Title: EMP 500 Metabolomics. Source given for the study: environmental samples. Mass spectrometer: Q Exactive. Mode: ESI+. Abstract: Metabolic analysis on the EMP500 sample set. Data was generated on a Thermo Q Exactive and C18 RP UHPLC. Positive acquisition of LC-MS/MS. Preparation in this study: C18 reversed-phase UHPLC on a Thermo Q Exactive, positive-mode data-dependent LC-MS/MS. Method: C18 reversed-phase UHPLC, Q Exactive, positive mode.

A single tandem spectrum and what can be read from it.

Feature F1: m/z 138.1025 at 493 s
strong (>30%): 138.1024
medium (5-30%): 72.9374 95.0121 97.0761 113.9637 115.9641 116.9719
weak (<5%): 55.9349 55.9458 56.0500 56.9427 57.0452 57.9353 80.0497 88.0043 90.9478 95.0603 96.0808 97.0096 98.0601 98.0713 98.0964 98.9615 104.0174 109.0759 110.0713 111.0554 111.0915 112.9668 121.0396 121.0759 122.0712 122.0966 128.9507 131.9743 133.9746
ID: Tentative composition C7H12N3+.
